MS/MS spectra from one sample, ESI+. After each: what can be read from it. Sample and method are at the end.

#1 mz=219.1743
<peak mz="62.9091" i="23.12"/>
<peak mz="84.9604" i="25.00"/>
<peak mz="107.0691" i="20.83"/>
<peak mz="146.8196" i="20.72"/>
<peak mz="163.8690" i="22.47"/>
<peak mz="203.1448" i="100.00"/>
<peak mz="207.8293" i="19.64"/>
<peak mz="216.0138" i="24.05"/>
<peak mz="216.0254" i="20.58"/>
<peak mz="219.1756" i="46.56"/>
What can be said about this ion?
Ion formula C15H23O+; adduct and structure open. This scan alone may not settle the call. Some main peaks are unassigned, so the spectrum may be mixed. RT = 6.0 min

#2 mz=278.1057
<peak mz="80.0500" i="5.88"/> <C5H6N+>
<peak mz="84.0450" i="7.06"/> <C4H6NO+>
<peak mz="96.9107" i="3.24"/>
<peak mz="99.9233" i="3.08"/>
<peak mz="114.0374" i="27.66"/> <C5H8NS+>
<peak mz="142.0323" i="100.00"/> <C6H8NOS+>
<peak mz="143.0367" i="3.31"/>
<peak mz="149.0236" i="25.07"/> <C8H5O3+>
<peak mz="192.0228" i="3.55"/>
What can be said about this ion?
Best ion formula, uncertain: C11H20NO5S+. Confidence 0.68. RT = 6.7 min

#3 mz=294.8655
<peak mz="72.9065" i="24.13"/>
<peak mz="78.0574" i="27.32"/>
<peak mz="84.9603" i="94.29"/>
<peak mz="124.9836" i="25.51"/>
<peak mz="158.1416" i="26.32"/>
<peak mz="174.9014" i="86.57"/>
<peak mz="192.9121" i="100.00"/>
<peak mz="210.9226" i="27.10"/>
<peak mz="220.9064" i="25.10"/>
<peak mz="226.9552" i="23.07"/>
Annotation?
Reads as inorganic or metal-containing ion. Confidence 0.80. RT = 9.0 min

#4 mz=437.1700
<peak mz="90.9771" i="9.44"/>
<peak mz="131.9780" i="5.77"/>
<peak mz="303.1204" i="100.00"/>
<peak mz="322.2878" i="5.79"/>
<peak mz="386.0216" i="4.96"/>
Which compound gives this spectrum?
Best ion formula, uncertain: C23H22N6NaO2+. RT = 9.9 min

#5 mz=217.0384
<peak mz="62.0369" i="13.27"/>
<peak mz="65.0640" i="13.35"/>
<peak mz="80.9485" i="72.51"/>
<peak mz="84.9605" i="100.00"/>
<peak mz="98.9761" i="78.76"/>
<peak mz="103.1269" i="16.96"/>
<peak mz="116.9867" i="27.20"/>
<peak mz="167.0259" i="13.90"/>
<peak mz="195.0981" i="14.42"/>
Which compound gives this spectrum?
Reads as inorganic or metal-containing ion. Confidence 0.80. RT = 10.6 min

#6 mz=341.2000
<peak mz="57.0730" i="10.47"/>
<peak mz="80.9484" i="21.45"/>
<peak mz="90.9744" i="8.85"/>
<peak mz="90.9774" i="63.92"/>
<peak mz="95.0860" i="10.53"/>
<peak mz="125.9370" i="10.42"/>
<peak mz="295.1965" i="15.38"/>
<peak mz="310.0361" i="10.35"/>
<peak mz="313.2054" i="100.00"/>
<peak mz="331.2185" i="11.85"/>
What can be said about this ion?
Precursor loses CO to 313.2054. Formula: undetermined. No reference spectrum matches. RT = 10.9 min

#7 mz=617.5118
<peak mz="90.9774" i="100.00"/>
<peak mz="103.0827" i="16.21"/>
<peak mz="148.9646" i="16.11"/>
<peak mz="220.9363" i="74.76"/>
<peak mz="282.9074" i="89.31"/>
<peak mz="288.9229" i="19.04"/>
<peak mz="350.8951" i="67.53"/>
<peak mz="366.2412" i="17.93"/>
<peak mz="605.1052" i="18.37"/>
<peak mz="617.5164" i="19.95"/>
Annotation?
Reads as inorganic or metal-containing ion. Confidence 0.80. RT = 11.4 min

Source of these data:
MS platform: Thermo Fusion
Run type: standard
Material: metabolite standards
Project: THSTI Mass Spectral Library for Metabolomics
Keywords: metabolomics, standards
